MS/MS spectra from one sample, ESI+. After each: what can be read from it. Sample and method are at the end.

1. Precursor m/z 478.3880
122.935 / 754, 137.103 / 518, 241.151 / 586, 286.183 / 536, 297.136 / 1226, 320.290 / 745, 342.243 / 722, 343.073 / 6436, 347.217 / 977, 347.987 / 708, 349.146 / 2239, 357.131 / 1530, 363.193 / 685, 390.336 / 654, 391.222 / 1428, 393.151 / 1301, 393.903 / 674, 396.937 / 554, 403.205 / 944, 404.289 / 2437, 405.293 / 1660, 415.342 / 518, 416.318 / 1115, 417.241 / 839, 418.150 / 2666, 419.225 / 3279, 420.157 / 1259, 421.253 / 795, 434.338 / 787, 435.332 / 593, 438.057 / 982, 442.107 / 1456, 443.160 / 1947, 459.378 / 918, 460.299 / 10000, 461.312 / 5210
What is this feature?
Ion formula probably C29H52NO4+. Much of the strong signal is not assigned to this ion. Elutes at 29.5 min.

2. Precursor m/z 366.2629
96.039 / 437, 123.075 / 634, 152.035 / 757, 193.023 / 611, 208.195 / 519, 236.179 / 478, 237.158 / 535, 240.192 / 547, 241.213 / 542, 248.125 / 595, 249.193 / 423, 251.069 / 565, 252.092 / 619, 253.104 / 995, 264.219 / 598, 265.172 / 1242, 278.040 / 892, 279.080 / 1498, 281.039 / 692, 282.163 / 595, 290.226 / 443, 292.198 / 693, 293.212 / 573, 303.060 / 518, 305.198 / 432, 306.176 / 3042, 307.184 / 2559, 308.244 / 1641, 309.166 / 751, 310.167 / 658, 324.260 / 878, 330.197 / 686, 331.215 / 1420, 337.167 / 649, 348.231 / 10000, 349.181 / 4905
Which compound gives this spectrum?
Ion formula probably C21H36NO4+. Elutes at 29.5 min.

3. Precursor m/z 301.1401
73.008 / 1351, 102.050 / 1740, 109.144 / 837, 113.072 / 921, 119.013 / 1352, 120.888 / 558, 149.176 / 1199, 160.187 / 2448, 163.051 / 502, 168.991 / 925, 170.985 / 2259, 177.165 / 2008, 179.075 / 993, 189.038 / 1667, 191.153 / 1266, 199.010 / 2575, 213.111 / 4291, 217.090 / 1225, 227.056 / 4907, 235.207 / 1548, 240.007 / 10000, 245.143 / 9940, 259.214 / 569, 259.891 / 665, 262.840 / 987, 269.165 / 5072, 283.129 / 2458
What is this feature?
Ion formula probably C16H22NaO4+. This scan alone may not settle the call. Elutes at 29.5 min.

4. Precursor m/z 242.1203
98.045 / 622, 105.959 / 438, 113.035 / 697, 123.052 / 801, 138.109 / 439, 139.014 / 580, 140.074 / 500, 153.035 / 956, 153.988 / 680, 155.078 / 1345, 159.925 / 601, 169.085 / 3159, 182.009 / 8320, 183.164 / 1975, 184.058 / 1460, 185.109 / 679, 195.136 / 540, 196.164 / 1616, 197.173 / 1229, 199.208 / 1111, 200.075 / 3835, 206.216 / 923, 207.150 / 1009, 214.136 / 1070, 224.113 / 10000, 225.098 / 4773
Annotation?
Ion formula probably C12H20NO2S+. Much of the strong signal is not assigned to this ion. Elutes at 29.6 min.

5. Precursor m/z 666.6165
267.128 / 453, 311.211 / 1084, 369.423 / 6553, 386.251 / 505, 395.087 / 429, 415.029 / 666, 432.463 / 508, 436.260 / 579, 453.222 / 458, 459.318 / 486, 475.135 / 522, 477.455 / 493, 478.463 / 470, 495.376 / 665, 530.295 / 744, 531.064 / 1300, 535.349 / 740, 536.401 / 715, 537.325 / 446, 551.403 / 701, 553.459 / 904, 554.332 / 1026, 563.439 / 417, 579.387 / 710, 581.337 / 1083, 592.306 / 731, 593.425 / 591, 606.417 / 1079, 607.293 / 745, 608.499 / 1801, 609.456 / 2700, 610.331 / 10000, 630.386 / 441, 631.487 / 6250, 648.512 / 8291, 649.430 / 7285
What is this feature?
Ion formula probably C45H80NO2+. This scan alone may not settle the call. Much of the strong signal is not assigned to this ion. Elutes at 29.6 min.

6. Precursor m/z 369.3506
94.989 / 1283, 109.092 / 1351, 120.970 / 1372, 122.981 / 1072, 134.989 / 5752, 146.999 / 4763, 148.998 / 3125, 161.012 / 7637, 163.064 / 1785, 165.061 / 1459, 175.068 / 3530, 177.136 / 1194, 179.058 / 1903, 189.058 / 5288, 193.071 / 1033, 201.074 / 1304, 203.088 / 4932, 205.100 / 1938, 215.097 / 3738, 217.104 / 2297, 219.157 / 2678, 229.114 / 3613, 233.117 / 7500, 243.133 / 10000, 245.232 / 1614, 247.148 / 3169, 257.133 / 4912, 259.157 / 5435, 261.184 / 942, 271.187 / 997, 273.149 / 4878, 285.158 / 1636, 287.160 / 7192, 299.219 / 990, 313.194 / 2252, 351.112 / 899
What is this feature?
Composition C27H45+; not identified further. This scan alone may not settle the call. Much of the strong signal is not assigned to this ion. Elutes at 29.7 min.

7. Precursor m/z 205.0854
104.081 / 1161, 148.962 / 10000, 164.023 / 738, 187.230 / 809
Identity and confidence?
Ion formula probably C12H13O3+. This scan alone may not settle the call. Much of the strong signal is not assigned to this ion. Elutes at 29.7 min.

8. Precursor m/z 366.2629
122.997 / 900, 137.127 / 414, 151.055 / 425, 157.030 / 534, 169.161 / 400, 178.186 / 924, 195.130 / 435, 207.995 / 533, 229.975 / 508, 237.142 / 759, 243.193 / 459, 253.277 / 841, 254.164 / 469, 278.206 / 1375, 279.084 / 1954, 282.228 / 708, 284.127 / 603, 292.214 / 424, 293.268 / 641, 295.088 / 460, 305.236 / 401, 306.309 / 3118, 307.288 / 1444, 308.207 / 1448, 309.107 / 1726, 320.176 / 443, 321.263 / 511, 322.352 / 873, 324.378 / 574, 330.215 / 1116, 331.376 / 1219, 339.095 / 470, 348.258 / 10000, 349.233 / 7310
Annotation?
Ion formula probably C21H36NO4+. Elutes at 29.7 min.

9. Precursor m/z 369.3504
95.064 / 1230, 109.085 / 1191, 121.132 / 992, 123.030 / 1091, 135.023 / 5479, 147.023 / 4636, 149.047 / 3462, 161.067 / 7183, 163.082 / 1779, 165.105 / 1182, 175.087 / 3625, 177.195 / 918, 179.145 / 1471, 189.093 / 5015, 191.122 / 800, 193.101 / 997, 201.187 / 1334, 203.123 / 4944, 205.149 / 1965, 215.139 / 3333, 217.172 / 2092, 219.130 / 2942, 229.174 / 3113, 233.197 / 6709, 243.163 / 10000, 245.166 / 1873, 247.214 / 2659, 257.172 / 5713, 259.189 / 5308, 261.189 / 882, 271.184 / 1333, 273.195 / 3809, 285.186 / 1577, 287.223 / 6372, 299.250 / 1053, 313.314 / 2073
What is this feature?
Composition C27H45+; not identified further. This scan alone may not settle the call. Much of the strong signal is not assigned to this ion. Elutes at 29.9 min.

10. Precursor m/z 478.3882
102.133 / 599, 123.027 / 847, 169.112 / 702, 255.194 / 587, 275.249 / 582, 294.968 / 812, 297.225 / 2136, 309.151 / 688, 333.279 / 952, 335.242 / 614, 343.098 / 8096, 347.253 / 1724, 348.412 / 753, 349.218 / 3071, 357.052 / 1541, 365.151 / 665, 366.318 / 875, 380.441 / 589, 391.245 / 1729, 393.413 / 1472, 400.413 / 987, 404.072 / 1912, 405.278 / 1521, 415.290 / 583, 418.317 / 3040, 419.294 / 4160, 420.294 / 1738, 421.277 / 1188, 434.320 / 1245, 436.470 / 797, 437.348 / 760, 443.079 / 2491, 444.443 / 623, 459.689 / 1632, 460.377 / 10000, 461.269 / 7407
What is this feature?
Ion formula probably C29H52NO4+. Much of the strong signal is not assigned to this ion. Elutes at 29.9 min.

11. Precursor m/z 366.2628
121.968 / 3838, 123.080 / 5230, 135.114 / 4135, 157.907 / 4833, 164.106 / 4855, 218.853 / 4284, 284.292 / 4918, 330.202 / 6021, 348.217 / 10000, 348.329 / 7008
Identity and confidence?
Ion formula probably C21H36NO4+. Elutes at 30.0 min.

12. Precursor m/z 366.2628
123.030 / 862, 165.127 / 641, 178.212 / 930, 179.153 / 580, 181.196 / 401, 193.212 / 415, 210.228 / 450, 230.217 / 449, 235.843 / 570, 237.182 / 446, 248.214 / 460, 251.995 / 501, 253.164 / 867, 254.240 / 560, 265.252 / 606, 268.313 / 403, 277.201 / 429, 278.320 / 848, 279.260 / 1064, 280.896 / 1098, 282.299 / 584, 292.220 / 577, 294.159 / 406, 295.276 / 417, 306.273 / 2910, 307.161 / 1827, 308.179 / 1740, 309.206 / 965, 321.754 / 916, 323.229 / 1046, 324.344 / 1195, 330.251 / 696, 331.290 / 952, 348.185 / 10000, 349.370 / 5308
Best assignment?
Ion formula probably C21H36NO4+. Much of the strong signal is not assigned to this ion. Elutes at 30.0 min.

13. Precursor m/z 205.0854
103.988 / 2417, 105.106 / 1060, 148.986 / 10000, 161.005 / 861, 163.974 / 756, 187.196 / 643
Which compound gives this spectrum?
Ion formula probably C12H13O3+. This scan alone may not settle the call. Much of the strong signal is not assigned to this ion. Elutes at 30.1 min.

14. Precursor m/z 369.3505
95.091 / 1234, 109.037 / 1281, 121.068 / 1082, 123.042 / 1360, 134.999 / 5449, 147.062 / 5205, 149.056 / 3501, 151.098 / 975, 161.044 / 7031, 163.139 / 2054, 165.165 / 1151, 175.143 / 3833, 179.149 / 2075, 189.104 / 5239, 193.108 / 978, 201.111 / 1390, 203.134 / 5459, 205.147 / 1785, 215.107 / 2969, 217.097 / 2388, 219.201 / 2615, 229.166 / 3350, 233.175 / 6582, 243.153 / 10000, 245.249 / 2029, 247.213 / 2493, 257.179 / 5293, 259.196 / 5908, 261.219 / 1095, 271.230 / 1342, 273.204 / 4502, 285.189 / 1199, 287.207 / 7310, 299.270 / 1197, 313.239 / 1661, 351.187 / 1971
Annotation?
Composition C27H45+; not identified further. This scan alone may not settle the call. Much of the strong signal is not assigned to this ion. Elutes at 30.1 min.

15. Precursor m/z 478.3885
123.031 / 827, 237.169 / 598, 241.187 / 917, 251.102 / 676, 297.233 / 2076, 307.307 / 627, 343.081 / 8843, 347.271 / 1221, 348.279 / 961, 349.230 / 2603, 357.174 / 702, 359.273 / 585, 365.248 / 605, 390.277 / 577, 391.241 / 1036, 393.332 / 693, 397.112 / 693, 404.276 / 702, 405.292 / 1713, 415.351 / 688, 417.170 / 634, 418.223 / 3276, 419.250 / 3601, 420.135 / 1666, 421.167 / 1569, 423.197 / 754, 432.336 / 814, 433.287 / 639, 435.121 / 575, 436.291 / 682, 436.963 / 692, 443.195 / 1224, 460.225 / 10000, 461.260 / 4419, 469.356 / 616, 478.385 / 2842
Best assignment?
Ion formula probably C29H52NO4+. This scan alone may not settle the call. Much of the strong signal is not assigned to this ion. Elutes at 30.1 min.

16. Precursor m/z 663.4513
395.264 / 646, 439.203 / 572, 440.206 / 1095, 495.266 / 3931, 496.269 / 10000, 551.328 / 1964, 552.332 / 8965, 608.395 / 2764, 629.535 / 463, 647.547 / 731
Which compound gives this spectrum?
Likely Tris(2,4-di-tert-butylphenyl)phosphate, CC(C)(C)c1ccc(OP(=O)(Oc2ccc(C(C)(C)C)cc2C(C)(C)C)Oc2ccc(C(C)(C)C)cc2C(C)(C)C)c(C(C)(C)C)c1 (C42H63O4P, [M+H]+). Elutes at 30.2 min.

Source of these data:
Source: Homo sapiens
Mass spectrometer: LTQ Velos ETD
Sample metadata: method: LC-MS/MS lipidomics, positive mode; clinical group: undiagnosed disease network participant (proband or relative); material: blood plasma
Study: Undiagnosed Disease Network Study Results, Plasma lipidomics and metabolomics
